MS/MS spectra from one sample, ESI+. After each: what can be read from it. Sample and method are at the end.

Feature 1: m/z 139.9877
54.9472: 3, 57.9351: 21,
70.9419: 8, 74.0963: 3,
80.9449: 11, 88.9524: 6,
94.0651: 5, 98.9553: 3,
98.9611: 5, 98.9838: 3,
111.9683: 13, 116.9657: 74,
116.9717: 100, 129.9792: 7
Reads as inorganic or metal-containing ion. Confidence 0.80. RT = 1144 s

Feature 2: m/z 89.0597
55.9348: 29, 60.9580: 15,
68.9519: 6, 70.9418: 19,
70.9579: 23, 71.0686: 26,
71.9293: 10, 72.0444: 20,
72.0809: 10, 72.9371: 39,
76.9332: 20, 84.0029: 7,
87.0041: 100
Unknown. RT = 1140 s

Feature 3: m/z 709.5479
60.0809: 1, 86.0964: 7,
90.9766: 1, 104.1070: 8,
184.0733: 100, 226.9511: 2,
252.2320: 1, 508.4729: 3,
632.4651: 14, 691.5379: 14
A weak lead: PC 29:0, C37H74NO8P, [M+NH4]+. Confidence 0.54. RT = 1082 s.
Peak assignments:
- 691.5379: C37H76N2O7P+
- 632.4651: C34H67NO7P+
- 184.0733: C5H15NO4P+
- 104.1070: C5H14NO+
- 86.0964: C5H12N+

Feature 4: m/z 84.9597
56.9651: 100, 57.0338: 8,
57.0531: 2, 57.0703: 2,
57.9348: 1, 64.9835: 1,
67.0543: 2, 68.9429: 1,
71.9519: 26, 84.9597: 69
Precursor loses CO to 56.9651. RT = 1122 s

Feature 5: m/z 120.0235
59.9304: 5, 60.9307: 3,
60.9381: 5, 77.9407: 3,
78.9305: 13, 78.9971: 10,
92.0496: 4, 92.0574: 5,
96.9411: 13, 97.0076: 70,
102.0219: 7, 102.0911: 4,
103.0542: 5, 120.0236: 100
Unknown. RT = 1194 s

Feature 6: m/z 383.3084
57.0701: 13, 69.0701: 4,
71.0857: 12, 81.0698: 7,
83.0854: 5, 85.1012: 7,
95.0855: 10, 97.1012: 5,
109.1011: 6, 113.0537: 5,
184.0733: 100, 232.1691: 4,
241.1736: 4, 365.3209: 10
By mass alone: 109.1011 C8H13+, 95.0855 C7H11+, 85.1012 C6H13+, 81.0698 C6H9+, 71.0857 C5H11+, 57.0701 C4H9+. RT = 1053 s

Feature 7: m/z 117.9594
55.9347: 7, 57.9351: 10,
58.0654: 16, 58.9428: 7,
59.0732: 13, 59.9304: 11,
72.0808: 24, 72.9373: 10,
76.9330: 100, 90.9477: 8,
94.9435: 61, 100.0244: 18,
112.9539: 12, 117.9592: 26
Reads as inorganic or metal-containing ion. Confidence 0.80. RT = 1185 s

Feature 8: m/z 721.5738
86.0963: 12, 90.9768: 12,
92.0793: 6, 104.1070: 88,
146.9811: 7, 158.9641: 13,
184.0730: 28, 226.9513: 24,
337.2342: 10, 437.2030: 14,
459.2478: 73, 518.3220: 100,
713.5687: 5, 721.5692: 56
By mass alone: 104.1070 C5H14NO+, 86.0963 C5H12N+. Often a marker: 104.1070 (choline); isomers are possible. RT = 1080 s

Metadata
Sample origin: Homo sapiens
Method: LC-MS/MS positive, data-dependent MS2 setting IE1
Material: serum
Dataset: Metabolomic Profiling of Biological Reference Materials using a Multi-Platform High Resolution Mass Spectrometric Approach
